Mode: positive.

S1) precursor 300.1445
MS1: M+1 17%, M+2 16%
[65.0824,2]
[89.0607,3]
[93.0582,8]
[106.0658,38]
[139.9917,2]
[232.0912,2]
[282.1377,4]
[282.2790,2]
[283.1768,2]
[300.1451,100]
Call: Tentative formulas, best first: C14H22NO6+ (55% of fragment height). The first would be C14H21NO6 as [M+H]+. Assuming C14H22NO6+: assigned ions: 106.0658 C7H8N+, 89.0607 C4H9O2+. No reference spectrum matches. Elutes at 2.5 min. CE 40.

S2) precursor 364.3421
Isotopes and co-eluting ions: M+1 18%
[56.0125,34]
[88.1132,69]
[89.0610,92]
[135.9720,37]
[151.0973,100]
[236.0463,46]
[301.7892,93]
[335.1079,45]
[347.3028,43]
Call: Ion formula probably C20H46NO4+. Confidence 0.59. Elutes at 1.9 min. CE 40.
Assigned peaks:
151.0973 = C6H15O4+

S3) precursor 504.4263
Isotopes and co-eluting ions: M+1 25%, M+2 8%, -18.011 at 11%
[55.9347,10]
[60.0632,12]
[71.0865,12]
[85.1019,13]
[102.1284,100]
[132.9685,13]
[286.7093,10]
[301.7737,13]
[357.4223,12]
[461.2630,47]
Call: Low-mass fragments fit 102.1284 C6H16N+, 85.1019 C6H13+. No confident formula. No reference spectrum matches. Elutes at 2.4 min. CE 40.

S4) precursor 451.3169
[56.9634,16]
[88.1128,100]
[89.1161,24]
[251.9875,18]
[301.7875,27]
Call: Low-mass fragments fit 88.1128 C5H14N+. Tentative formulas, best first: C25H43N2O5+ (35% of fragment height). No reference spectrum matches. Elutes at 1.9 min. CE 40.

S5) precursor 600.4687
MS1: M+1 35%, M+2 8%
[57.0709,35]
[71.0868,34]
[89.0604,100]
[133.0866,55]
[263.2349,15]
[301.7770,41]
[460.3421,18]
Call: [M+NH4]+ of C30H62O10; probably Polidocanol, CCCCCCCCCCCCOCCOCCOCCOCCOCCOCCOCCOCCOCCO or a near isomer. Confidence 0.85. Elutes at 1.9 min. CE 40.
Ranked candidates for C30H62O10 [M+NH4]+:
Polidocanol, CCCCCCCCCCCCOCCOCCOCCOCCOCCOCCOCCOCCOCCO 0.85
none of these 0.15
Assigned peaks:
57.0709 = C4H9+
71.0868 = C5H11+
89.0604 = C4H9O2+
133.0866 = C6H13O3+

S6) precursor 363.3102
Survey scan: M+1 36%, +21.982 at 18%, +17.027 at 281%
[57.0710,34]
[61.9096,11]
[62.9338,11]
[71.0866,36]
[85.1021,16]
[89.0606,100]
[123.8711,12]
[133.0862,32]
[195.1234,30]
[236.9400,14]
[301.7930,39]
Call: [M+H]+ of C20H42O5; probably 3,6,9,12-Tetraoxatetracosan-1-ol, CCCCCCCCCCCCOCCOCCOCCOCCO or a near isomer. Confidence 0.87. Elutes at 2.0 min. CE 40.
Ranked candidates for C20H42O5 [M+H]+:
3,6,9,12-Tetraoxatetracosan-1-ol, CCCCCCCCCCCCOCCOCCOCCOCCO 0.87
none of these 0.13
Assigned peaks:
57.0710 = C4H9+
71.0866 = C5H11+
85.1021 = C6H13+
195.1234 = C8H19O5+

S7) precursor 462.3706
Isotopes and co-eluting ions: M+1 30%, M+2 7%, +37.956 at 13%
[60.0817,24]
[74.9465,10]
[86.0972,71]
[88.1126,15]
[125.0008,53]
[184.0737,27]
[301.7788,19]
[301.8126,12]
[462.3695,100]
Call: Tentative formulas, best first: C25H53NO4P+ (61% of fragment height). Assuming C25H53NO4P+: main product ions: 184.0737 C5H15NO4P+, 125.0008 C2H6O4P+, 88.1126 C5H14N+, 86.0972 C5H12N+, 60.0817 C3H10N+. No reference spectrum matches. Elutes at 2.3 min. CE 40.

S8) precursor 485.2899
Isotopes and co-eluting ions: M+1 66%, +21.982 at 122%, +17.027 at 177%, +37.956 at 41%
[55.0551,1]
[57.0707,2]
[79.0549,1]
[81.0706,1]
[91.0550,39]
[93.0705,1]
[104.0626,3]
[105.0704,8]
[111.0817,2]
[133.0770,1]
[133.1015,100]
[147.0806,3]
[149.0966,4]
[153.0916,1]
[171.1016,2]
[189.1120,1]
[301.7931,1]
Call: Likely CCCc1ccc(C2OC(C(O)CO)C3OC(c4ccc(CCC)cc4)OC(CCC)C3O2)cc1 (C29H40O6, [M+H]+). Confidence 0.87. Elutes at 2.0 min. CE 40.
Ranked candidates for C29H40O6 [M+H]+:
CCCc1ccc(C2OC(C(O)CO)C3OC(c4ccc(CCC)cc4)OC(CCC)C3O2)cc1 0.87
none of these 0.13
Assigned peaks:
91.0550 = C7H7+ benzyl/tropylium
105.0704 = C8H9+
133.1015 = C10H13+

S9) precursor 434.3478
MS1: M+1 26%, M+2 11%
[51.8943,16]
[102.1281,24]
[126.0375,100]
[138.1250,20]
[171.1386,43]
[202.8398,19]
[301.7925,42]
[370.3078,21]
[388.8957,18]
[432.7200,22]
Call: Low-mass fragments fit 171.1386 C10H19O2+, 102.1281 C6H16N+. No confident formula. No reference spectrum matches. Elutes at 2.4 min. CE 40.

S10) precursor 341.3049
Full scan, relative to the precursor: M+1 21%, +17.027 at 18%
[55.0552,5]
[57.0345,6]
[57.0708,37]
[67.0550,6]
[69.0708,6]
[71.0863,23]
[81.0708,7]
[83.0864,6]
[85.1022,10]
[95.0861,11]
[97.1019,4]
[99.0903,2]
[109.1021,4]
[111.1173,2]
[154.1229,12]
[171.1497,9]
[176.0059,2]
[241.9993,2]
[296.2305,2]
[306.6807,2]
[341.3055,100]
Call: Probably MG 18:0, C21H42O4, as [M+H-H2O]+. Confidence 0.90. Elutes at 2.4 min. CE 40.
Assigned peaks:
55.0552 = C4H7+
57.0345 = C3H5O+
57.0708 = C4H9+
67.0550 = C5H7+
69.0708 = C5H9+
71.0863 = C5H11+
81.0708 = C6H9+
83.0864 = C6H11+
85.1022 = C6H13+
95.0861 = C7H11+
97.1019 = C7H13+
109.1021 = C8H13+
111.1173 = C8H15+
341.3055 = precursor

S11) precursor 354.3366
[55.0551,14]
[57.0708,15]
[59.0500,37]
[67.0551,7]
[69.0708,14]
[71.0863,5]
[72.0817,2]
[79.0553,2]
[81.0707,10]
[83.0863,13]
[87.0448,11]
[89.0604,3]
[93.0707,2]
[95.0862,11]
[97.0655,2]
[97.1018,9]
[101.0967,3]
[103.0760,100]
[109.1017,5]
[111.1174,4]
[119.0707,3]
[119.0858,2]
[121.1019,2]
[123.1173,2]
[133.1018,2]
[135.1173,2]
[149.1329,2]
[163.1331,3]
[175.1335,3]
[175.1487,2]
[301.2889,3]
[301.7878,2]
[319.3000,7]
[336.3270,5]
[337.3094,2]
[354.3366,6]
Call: Ion formula probably C22H44NO2+. Confidence 0.50. The spectrum may be mixed. Elutes at 2.7 min. CE 40.
Assigned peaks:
55.0551 = C4H7+
57.0708 = C4H9+
59.0500 = C3H7O+
67.0551 = C5H7+
69.0708 = C5H9+
71.0863 = C5H11+
81.0707 = C6H9+
83.0863 = C6H11+
87.0448 = C4H7O2+
95.0862 = C7H11+
97.1018 = C7H13+
103.0760 = C5H11O2+
109.1017 = C8H13+
111.1174 = C8H15+
354.3366 = precursor

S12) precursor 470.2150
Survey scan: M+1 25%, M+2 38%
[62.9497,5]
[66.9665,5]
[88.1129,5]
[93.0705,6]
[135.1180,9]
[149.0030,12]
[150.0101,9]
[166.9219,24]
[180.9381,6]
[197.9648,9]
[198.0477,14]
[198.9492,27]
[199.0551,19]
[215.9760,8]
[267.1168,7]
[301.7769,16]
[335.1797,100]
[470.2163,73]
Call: Low-mass fragments fit 135.1180 C10H15+, 93.0705 C7H9+. No confident formula. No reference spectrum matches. Elutes at 2.6 min. CE 40.

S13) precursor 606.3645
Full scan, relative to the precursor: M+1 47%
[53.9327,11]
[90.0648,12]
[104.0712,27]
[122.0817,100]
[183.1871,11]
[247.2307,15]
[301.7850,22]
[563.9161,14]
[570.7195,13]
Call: Low-mass fragments fit 122.0817 C4H12NO3+, 104.0712 C4H10NO2+. No confident formula. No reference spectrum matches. Elutes at 2.0 min. CE 40.

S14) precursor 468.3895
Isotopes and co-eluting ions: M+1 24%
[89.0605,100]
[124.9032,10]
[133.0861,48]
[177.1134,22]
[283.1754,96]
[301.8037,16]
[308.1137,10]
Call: Ion C24H54NO7+, likely [M+NH4]+ of C24H50O7; structure open. Confidence 0.88. Elutes at 1.9 min. CE 40.
Ranked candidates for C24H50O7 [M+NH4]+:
Hexaethylene glycol monododecyl ether, CCCCCCCCCCCCOCCOCCOCCOCCOCCOCCO 0.09
CCCCCCCCCCC(C)OCCOCCOCCOCCOCCOCCO (in silico) 0.05
CCCCCCCC(CCCC)OCCOCCOCCOCCOCCOCCO 0.04
none of these 0.82

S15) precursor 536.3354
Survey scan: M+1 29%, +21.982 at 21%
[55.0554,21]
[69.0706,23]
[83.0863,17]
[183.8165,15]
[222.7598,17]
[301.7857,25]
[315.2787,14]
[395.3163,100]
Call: Ion formula C26H51NO8P+; adduct and structure open. Elutes at 2.6 min. CE 40.

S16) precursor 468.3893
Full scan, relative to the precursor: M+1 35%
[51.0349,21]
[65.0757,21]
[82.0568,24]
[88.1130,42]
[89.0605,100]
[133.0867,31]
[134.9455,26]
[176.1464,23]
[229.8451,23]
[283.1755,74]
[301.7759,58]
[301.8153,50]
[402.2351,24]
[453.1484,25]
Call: Ion formula probably C24H54NO7+. A better scan would help confirm this. Some main peaks are unassigned, so the spectrum may be mixed. Elutes at 2.4 min. CE 40.

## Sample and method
Species: Homo sapiens; Rickettsia parkeri
Instrument: Thermo Q Exactive HF hybrid Orbitrap
Run details: material: A549 cells; strain: A549; time: 4 days; treatment: Rickettsia parkeri infection
Project: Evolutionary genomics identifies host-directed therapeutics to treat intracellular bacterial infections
